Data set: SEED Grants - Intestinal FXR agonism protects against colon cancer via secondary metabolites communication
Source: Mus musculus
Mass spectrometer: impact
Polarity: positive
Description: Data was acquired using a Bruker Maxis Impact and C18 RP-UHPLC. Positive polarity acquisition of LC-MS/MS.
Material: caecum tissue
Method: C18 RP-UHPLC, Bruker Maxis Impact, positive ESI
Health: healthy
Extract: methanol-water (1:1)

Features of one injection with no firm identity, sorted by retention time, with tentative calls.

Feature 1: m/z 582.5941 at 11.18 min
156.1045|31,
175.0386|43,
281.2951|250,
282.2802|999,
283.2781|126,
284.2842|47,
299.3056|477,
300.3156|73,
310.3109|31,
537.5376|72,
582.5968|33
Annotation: Ion formula probably C36H76N3O2+.

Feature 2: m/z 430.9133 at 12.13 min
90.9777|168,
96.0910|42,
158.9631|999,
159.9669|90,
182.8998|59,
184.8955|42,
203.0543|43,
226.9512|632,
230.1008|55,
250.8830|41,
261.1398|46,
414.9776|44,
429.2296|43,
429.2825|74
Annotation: Likely inorganic or metal-containing ion. A better scan would help confirm this. (p = 0.78)

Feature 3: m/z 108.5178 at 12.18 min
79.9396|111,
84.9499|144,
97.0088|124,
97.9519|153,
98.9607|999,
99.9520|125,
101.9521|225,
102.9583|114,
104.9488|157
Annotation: Likely inorganic or metal-containing ion. A better scan would help confirm this. (p = 0.78)

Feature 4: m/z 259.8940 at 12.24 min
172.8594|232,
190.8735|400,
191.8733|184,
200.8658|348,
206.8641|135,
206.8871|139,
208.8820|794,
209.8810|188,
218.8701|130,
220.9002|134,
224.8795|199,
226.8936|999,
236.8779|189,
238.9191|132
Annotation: Likely inorganic or metal-containing ion. (p = 0.80)

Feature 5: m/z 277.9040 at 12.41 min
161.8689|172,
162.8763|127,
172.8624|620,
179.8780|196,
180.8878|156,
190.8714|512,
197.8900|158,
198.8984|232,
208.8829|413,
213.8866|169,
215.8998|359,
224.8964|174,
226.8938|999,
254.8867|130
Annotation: Likely inorganic or metal-containing ion. (p = 0.80)

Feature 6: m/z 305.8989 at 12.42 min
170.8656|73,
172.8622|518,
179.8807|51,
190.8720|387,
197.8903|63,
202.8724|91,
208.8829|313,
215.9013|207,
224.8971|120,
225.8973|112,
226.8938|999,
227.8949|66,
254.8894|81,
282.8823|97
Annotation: Likely inorganic or metal-containing ion. (p = 0.80)

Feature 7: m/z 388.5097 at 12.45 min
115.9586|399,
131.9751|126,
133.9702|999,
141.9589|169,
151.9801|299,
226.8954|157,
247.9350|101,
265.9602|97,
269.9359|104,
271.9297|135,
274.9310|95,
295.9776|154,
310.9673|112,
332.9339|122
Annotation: Likely inorganic or metal-containing ion. (p = 0.65)

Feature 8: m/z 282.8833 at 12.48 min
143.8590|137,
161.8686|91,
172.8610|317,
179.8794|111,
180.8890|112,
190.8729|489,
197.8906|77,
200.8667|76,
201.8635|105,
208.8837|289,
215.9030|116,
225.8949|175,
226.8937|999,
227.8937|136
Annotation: Likely inorganic or metal-containing ion. (p = 0.80)

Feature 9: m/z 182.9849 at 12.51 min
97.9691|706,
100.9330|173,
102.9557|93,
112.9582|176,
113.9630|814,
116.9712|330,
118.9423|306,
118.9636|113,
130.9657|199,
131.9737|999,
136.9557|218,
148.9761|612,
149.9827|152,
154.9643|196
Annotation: Likely inorganic or metal-containing ion. (p = 0.80)

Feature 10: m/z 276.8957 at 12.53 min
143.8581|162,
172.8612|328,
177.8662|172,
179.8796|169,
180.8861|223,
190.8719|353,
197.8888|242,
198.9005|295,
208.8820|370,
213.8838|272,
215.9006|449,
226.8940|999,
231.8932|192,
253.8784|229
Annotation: Likely inorganic or metal-containing ion. (p = 0.80)
